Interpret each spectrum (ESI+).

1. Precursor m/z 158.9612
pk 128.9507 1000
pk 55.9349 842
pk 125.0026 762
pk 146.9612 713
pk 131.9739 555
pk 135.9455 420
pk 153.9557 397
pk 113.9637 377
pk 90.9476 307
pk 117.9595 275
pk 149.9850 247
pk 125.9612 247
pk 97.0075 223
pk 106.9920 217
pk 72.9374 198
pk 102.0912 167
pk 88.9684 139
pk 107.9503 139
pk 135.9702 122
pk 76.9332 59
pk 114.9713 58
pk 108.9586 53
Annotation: Likely inorganic or metal-containing ion. It comes off at 287 s.

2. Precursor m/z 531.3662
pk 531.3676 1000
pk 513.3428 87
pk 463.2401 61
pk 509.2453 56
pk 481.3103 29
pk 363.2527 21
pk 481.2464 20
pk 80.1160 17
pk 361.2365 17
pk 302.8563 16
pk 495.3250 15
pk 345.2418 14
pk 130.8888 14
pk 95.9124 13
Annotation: Tentative composition C30H52NaO6+. This scan alone may not settle the call. It comes off at 288 s.

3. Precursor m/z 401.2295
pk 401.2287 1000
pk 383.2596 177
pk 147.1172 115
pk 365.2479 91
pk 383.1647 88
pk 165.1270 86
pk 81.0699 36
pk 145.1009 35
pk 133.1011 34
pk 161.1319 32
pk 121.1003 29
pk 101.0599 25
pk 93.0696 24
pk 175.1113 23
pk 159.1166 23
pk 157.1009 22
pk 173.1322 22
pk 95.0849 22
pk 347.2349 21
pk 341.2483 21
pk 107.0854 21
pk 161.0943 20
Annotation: By mass alone: 173.1322 C13H17+, 161.1319 C12H17+, 159.1166 C12H15+, 157.1009 C12H13+, 147.1172 C11H15+, 145.1009 C11H13+, 133.1011 C10H13+, 107.0854 C8H11+, 101.0599 C5H9O2+, 95.0849 C7H11+, 93.0696 C7H9+, 81.0699 C6H9+. Formula: undetermined. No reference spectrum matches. It comes off at 289 s.

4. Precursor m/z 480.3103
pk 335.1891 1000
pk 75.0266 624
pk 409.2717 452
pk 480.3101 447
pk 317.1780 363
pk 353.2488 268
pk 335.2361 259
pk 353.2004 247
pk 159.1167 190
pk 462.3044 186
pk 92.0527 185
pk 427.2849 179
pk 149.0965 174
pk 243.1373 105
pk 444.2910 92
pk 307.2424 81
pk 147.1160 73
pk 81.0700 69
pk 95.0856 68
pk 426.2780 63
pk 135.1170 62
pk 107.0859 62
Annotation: By mass alone: 159.1167 C12H15+, 149.0965 C10H13O+, 147.1160 C11H15+, 135.1170 C10H15+, 107.0859 C8H11+, 95.0856 C7H11+, 81.0700 C6H9+. Formula: undetermined. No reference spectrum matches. It comes off at 290 s.

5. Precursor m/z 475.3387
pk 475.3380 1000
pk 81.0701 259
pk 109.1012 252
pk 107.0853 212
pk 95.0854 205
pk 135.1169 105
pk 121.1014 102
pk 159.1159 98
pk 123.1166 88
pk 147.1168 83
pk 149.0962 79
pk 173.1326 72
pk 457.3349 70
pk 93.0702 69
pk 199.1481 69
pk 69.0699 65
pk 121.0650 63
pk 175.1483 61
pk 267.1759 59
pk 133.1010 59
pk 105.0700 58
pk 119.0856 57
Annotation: By mass alone: 173.1326 C13H17+, 147.1168 C11H15+, 135.1169 C10H15+, 133.1010 C10H13+, 123.1166 C9H15+, 121.1014 C9H13+, 121.0650 C8H9O+, 119.0856 C9H11+, 109.1012 C8H13+, 107.0853 C8H11+, 105.0700 C8H9+, 95.0854 C7H11+, 93.0702 C7H9+, 81.0701 C6H9+, 69.0699 C5H9+. Formula: undetermined. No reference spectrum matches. It comes off at 290 s.

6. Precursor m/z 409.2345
pk 409.2346 1000 precursor
pk 355.2620 192
pk 159.1167 102 C12H15+
pk 373.2733 85
pk 109.1014 40 C8H13+
pk 121.1007 38 C9H13+
pk 114.0662 34
pk 95.0856 33 C7H11+
pk 369.2028 32 C21H30NaO4+ (C3H4 lost)
pk 354.2510 29
pk 107.0856 28 C8H11+
pk 135.1167 24 C10H15+
pk 81.0699 24 C6H9+
pk 161.0958 23 C11H13O+
pk 119.0854 22 C9H11+
pk 337.2511 22
pk 107.0490 22 C7H7O+
pk 131.0855 19 C10H11+
pk 375.9174 19
pk 394.8631 18
pk 55.0545 17 C4H7+
Annotation: Tentative composition C24H34NaO4+. It comes off at 290 s.

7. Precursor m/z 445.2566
pk 445.2546 1000 precursor
pk 409.2718 113
pk 107.0852 91 C8H11+
pk 81.0699 84 C6H9+
pk 427.3228 81
pk 391.2634 78
pk 109.1012 74 C8H13+
pk 427.2405 72
pk 202.0843 69
pk 255.2097 39
pk 133.1012 37 C10H13+
pk 159.1170 36 C12H15+
pk 147.1164 36 C11H15+
pk 69.0701 34 C5H9+
pk 95.0855 31 C7H11+
pk 399.2873 31
pk 409.3166 30
pk 121.1008 30 C9H13+
pk 105.0700 30 C8H9+
pk 119.0852 29 C9H11+
pk 97.1010 26 C7H13+
pk 363.2683 26
Annotation: Tentative composition C24H38NaO6+. This scan alone may not settle the call. It comes off at 292 s.

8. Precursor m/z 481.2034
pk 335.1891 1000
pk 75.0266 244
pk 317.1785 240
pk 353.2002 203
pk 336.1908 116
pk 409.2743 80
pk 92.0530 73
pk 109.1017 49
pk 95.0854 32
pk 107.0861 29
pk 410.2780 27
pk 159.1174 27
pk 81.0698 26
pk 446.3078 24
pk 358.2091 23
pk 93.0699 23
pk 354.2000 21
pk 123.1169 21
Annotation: Formula candidates: C24H34KN4O2S+ (89% of fragment height). The first would be C24H34N4O2S as [M+K]+. If C24H34KN4O2S+: assigned ions: 109.1017 C8H13+, 92.0530 C3H10NS+, 75.0266 C3H7S+. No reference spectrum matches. It comes off at 293 s.

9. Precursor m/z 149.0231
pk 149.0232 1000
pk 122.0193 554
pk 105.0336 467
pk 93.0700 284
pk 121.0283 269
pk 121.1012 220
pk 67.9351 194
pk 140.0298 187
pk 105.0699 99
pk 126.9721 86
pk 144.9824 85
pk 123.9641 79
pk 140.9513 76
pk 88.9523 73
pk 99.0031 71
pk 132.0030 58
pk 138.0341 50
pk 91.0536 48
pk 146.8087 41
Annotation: Tentative composition C8H5O3+. It comes off at 294 s.

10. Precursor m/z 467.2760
pk 467.2764 1000 precursor
pk 355.2619 55
pk 81.0700 21 C6H9+
pk 95.0853 16 C7H11+
pk 93.0696 15 C7H9+
pk 81.9612 11
pk 51.9809 10
pk 80.9659 10
pk 110.0014 9
pk 56.0112 8
Annotation: Tentative composition C27H40NaO5+. This ion alone may not settle the call. It comes off at 295 s.

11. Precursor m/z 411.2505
pk 107.0491 1000 C7H7O+
pk 411.2498 610 precursor
pk 371.2199 416
pk 193.0495 264 C10H9O4+
pk 299.0910 251
pk 287.0916 230
pk 259.0968 111
pk 153.0543 108 C8H9O3+
pk 141.0547 99 C7H9O3+
pk 181.0497 55 C9H9O4+
pk 109.1014 54 C8H13+
pk 114.0662 51
pk 165.0551 48 C9H9O3+
pk 179.0338 47 C9H7O4+
pk 81.0700 43 C6H9+
pk 121.1015 41 C9H13+
pk 335.2589 38
pk 271.0978 37
pk 107.0856 37
pk 133.1015 36
pk 197.0447 35
pk 167.0339 32
Annotation: C24H36NaO4+; most likely C24H36O4 as [M+Na]+. No structure assigned. This ion alone may not settle the call. It comes off at 296 s.

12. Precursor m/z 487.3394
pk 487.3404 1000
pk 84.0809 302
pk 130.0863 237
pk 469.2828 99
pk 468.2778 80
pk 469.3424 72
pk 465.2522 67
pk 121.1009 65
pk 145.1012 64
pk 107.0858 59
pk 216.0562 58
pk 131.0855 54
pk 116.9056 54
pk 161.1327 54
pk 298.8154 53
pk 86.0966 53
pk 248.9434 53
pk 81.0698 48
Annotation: By mass alone: 161.1327 C12H17+, 145.1012 C11H13+, 131.0855 C10H11+, 121.1009 C9H13+, 107.0858 C8H11+, 86.0966 C5H12N+, 84.0809 C5H10N+, 81.0698 C6H9+. Often a marker: 86.0966 (leucine or isoleucine immonium), 84.0809 (lysine or pipecolate immonium); isomers are possible. Formula: undetermined. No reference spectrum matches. It comes off at 296 s.

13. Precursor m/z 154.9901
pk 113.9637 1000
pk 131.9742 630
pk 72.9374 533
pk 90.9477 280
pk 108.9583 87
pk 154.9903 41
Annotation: Likely inorganic or metal-containing ion. It comes off at 297 s.

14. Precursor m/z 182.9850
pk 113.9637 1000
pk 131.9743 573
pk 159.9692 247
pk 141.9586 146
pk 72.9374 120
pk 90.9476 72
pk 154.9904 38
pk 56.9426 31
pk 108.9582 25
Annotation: Likely inorganic or metal-containing ion. It comes off at 298 s.

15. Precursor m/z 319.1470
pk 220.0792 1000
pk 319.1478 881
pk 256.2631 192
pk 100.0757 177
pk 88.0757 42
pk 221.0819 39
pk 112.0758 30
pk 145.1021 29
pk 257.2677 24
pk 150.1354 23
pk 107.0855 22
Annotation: Formula candidates: C17H23N2O2S+ (65% of fragment height). The first would be C17H22N2O2S as [M+H]+. If C17H23N2O2S+: fragment formulas: 220.0792 C12H14NOS+, 100.0757 C5H10NO+, 88.0757 C4H10NO+. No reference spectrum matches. It comes off at 299 s.

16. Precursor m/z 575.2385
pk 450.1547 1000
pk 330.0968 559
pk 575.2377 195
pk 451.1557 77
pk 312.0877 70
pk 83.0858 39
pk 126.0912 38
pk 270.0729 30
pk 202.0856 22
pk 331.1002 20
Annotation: Formula candidates: C32H35N2O8+ (84% of fragment height). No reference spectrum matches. It comes off at 299 s.

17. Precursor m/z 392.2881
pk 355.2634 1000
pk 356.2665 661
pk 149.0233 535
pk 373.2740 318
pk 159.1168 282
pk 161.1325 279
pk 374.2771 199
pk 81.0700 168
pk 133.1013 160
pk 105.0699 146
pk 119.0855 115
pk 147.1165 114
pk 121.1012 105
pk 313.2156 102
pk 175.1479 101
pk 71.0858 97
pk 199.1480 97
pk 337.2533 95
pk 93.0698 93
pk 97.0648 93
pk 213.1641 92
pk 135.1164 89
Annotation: C24H39O4+; most likely C24H38O4 as [M+H]+. No structure assigned. What was isolated is the M+1 isotope of that ion. It comes off at 300 s.

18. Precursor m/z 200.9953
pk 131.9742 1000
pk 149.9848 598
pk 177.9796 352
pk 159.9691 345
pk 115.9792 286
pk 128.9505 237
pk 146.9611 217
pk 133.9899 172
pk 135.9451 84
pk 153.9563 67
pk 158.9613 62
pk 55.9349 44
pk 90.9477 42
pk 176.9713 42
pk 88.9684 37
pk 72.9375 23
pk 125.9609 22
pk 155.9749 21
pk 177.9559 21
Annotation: Likely inorganic or metal-containing ion. It comes off at 301 s.

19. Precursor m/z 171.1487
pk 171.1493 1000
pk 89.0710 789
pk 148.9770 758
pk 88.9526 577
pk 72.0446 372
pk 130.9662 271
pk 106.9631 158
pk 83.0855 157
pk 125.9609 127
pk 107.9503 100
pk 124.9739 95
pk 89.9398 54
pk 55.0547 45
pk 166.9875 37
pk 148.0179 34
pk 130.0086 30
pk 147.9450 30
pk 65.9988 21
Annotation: C9H19N2O+; most likely C9H18N2O as [M+H]+. No structure assigned. It comes off at 301 s.

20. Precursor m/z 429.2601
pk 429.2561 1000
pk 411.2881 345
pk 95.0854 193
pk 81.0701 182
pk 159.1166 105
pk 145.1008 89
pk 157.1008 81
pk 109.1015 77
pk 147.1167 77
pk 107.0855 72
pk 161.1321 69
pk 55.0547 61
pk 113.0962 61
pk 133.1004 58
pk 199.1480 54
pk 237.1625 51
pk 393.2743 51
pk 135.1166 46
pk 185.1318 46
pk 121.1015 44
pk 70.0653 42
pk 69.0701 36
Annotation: By mass alone: 161.1321 C12H17+, 159.1166 C12H15+, 157.1008 C12H13+, 147.1167 C11H15+, 145.1008 C11H13+, 135.1166 C10H15+, 133.1004 C10H13+, 121.1015 C9H13+, 109.1015 C8H13+, 107.0855 C8H11+, 95.0854 C7H11+, 81.0701 C6H9+, 70.0653 C4H8N+, 69.0701 C5H9+, 55.0547 C4H7+. Formula: undetermined. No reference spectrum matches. It comes off at 303 s.

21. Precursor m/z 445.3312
pk 427.3275 1000
pk 109.1010 547 C8H13+
pk 409.3094 529 C28H41O2+ (2 H2O lost)
pk 173.0966 493 C12H13O+
pk 159.1172 459 C12H15+
pk 81.0701 455 C6H9+
pk 135.1163 271 C10H15+
pk 161.1326 265 C12H17+
pk 283.2050 256 C20H27O+
pk 153.0546 256 C8H9O3+
pk 107.0853 254 C8H11+
pk 426.3017 252
pk 147.1171 251 C11H15+
pk 133.1014 243 C10H13+
pk 93.0698 229 C7H9+
pk 149.1328 225 C11H17+
pk 95.0855 186 C7H11+
pk 123.1168 186 C9H15+
pk 119.0855 184 C9H11+
pk 175.1476 172 C13H19+
pk 67.0546 165 C5H7+
pk 255.2071 164
Annotation: The ion is C28H45O4+. It comes off at 304 s.

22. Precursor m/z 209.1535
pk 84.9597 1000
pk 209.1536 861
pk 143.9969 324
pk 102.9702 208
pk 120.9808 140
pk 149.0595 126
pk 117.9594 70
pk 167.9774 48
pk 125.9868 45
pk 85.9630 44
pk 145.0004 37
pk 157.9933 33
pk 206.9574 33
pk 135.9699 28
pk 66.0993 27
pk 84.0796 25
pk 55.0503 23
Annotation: Tentative composition C13H21O2+. This spectrum alone may not be enough to confirm it. Some main peaks are unassigned, so the spectrum may be mixed. It comes off at 305 s.

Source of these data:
Species: Rattus norvegicus
Instrument: maXis
Preparation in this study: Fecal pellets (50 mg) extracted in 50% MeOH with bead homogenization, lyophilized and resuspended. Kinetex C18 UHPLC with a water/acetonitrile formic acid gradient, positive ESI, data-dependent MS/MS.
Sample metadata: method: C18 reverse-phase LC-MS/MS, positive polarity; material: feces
Dataset: MJ2.1 Metaboloties - C18-LC-MS/MS - Positive polarity
